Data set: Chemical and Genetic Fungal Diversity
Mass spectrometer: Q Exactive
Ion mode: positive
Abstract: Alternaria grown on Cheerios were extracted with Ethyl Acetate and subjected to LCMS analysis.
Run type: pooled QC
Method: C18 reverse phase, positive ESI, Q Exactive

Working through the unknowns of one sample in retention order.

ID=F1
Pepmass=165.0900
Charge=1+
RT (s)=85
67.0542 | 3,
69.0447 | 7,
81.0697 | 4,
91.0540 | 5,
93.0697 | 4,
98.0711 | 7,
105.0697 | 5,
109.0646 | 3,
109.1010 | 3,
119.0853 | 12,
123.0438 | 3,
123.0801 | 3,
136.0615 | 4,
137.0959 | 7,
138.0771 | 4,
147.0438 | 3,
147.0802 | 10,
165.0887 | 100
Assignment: Losses from the precursor: H2O to 147.0802, CO to 137.0959, CH2O2 to 119.0853, C2H4O2 to 105.0697. Small ions: 138.0771 C5H8N5+, 137.0959 C9H13O+, 136.0615 C5H6N5+, 123.0801 C8H11O+, 123.0438 C7H7O2+, 119.0853 C9H11+, 109.1010 C8H13+, 109.0646 C7H9O+, 105.0697 C8H9+, 98.0711 C4H8N3+, 93.0697 C7H9+, 91.0540 C7H7+, 81.0697 C6H9+, 67.0542 C5H7+.

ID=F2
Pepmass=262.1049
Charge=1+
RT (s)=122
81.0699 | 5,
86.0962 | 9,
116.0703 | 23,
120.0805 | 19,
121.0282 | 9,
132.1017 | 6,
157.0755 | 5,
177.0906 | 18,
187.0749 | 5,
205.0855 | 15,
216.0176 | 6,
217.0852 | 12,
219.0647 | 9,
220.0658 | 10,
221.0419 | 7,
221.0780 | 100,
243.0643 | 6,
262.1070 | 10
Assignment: Tentative composition C12H17NNaO4+. This ion alone may not settle the call.
Fragment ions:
  81.0699 = C6H9+
  86.0962 = C5H12N+
  116.0703 = C5H10NO2+
  120.0805 = C8H10N+
  121.0282 = C7H5O2+
  132.1017 = C6H14NO2+
  177.0906 = C11H13O2+ (loss of CH4NNaO2)
  187.0749 = C12H11O2+ (loss of H6NNaO2)
  205.0855 = C12H13O3+ (loss of H4NNaO)
  221.0780 = C10H14NaO4+ (loss of C2H3N)
  262.1070 = C12H17NNaO4+ (precursor)

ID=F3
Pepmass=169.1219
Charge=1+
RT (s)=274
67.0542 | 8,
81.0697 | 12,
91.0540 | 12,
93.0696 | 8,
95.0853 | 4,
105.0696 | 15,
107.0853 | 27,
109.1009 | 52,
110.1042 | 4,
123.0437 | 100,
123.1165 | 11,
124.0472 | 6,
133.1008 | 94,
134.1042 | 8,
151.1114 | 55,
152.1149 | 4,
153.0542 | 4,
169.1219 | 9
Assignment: Likely formula C10H16O2 ([M+H]+, ion C10H17O2+).
Fragment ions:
  67.0542 = C5H7+
  81.0697 = C6H9+ (loss of C4H8O2)
  91.0540 = C7H7+ (loss of C3H10O2)
  93.0696 = C7H9+ (loss of C3H8O2)
  105.0696 = C8H9+ (loss of C2H8O2)
  107.0853 = C8H11+ (loss of C2H6O2)
  109.1009 = C8H13+ (loss of C2H4O2)
  123.1165 = C9H15+ (loss of CH2O2)
  133.1008 = C10H13+ (loss of 2 H2O)
  151.1114 = C10H15O+ (loss of H2O)
  169.1219 = C10H17O2+ (precursor)

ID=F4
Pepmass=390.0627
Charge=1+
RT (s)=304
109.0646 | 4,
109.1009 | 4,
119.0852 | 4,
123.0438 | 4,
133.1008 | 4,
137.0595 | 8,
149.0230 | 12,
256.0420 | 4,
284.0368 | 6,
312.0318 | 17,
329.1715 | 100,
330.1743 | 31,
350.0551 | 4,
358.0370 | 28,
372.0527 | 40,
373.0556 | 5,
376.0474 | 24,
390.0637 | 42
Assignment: Losses from the precursor: H2O to 372.0527, CH4O to 358.0370. Small ions: 137.0595 C8H9O2+.

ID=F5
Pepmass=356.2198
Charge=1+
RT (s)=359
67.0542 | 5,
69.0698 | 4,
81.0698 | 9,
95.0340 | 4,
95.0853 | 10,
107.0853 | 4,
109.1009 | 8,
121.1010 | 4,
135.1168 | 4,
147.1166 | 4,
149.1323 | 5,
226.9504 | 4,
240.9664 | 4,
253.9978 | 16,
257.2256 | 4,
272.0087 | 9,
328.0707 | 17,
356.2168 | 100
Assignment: Tentative composition C20H31NNaO3+. This ion alone may not settle the call.
Fragment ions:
  67.0542 = C5H7+
  69.0698 = C5H9+
  81.0698 = C6H9+
  95.0853 = C7H11+
  107.0853 = C8H11+
  109.1009 = C8H13+
  121.1010 = C9H13+
  135.1168 = C10H15+
  147.1166 = C11H15+
  149.1323 = C11H17+
  257.2256 = C19H29+ (loss of CH2NNaO3)
  356.2168 = C20H31NNaO3+ (precursor)

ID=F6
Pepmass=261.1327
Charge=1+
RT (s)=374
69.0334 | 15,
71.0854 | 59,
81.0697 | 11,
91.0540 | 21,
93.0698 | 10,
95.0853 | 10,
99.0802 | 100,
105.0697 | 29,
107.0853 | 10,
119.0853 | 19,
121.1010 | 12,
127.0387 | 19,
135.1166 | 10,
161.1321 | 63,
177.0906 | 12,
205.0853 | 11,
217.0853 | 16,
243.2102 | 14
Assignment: Tentative composition C12H21O6+.
Fragment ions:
  69.0334 = C4H5O+
  71.0854 = C5H11+
  81.0697 = C6H9+
  91.0540 = C7H7+
  93.0698 = C7H9+
  95.0853 = C7H11+
  99.0802 = C6H11O+
  105.0697 = C8H9+
  107.0853 = C8H11+
  119.0853 = C9H11+
  121.1010 = C9H13+
  127.0387 = C6H7O3+
  135.1166 = C10H15+
  177.0906 = C11H13O2+ (loss of CH8O4)

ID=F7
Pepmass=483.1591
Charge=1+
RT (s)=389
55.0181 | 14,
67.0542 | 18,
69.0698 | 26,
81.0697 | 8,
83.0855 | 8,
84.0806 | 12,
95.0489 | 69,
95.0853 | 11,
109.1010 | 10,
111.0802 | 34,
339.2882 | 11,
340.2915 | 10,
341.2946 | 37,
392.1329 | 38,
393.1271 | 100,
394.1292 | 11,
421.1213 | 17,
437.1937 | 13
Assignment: Formula candidates: C21H27N2O11+ (score 0.20, explains 73%). Small ions: 111.0802 C7H11O+, 109.1010 C8H13+, 95.0853 C7H11+, 95.0489 C6H7O+, 84.0806 C5H10N+, 83.0855 C6H11+, 81.0697 C6H9+, 69.0698 C5H9+, 67.0542 C5H7+, 55.0181 C3H3O+.

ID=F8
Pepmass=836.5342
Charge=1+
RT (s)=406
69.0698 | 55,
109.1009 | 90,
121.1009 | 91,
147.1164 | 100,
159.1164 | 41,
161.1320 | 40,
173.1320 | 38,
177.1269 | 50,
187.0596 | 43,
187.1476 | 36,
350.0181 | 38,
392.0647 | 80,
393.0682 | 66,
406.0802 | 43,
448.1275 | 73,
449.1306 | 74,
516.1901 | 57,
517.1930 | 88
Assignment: Tentative composition C42H78NO15+.
Fragment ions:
  69.0698 = C5H9+
  109.1009 = C8H13+
  121.1009 = C9H13+
  147.1164 = C11H15+
  159.1164 = C12H15+
  161.1320 = C12H17+
  173.1320 = C13H17+
  177.1269 = C12H17O+
  187.0596 = C8H11O5+
  187.1476 = C14H19+
  350.0181 = C7H12NO15+
  392.0647 = C10H18NO15+
  448.1275 = C14H26NO15+
  516.1901 = C19H34NO15+

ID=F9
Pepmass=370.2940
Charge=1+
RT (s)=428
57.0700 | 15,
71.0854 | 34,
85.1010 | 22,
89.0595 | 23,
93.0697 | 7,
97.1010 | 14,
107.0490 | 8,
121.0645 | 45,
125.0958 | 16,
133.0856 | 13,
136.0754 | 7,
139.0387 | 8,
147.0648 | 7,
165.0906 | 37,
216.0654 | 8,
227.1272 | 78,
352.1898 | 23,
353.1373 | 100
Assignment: Tentative composition C21H40NO4+. This scan alone may not settle the call.
Fragment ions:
  57.0700 = C4H9+
  71.0854 = C5H11+
  85.1010 = C6H13+
  93.0697 = C7H9+
  97.1010 = C7H13+
  107.0490 = C7H7O+
  121.0645 = C8H9O+
  125.0958 = C8H13O+
  139.0387 = C7H7O3+
  147.0648 = C6H11O4+
  165.0906 = C10H13O2+
  227.1272 = C12H19O4+

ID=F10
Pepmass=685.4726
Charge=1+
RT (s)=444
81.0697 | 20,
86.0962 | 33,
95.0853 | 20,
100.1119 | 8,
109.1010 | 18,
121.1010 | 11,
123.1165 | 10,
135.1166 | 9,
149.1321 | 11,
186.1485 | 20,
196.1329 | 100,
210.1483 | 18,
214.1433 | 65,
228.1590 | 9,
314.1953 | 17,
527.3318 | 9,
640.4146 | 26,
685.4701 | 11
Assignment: [M+NH4]+ of C35H61N3O9; a weak lead is Enniatin I, CCC(C)C1OC(=O)C(C(C)C)N(C)C(=O)C(C(C)C)OC(=O)C(C(C)C)N(C)C(=O)C(C(C)CC)OC(=O)C(C(C)C)N(C)C1=O or something close to it.
Fragment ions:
  81.0697 = C6H9+
  86.0962 = C5H12N+
  95.0853 = C7H11+
  100.1119 = C6H14N+
  109.1010 = C8H13+
  121.1010 = C9H13+
  123.1165 = C9H15+
  135.1166 = C10H15+
  149.1321 = C11H17+
  186.1485 = C10H20NO2+
  196.1329 = C11H18NO2+
  210.1483 = C12H20NO2+
  214.1433 = C11H20NO3+
  228.1590 = C12H22NO3+
  314.1953 = C16H28NO5+
  527.3318 = C27H47N2O8+
  640.4146 = C33H58N3O9+ (loss of C2H7N)
  685.4701 = C35H65N4O9+ (precursor)

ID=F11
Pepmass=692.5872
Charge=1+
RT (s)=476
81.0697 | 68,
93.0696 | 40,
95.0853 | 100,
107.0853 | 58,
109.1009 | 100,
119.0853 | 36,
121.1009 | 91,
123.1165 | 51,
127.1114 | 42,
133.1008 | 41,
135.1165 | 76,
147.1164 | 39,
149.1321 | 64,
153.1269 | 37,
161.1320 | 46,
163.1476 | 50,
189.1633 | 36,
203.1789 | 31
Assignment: Small ions: 163.1476 C12H19+, 161.1320 C12H17+, 153.1269 C10H17O+, 149.1321 C11H17+, 147.1164 C11H15+, 135.1165 C10H15+, 133.1008 C10H13+, 127.1114 C8H15O+, 123.1165 C9H15+, 121.1009 C9H13+, 119.0853 C9H11+, 109.1009 C8H13+, 107.0853 C8H11+, 95.0853 C7H11+, 93.0696 C7H9+, 81.0697 C6H9+.
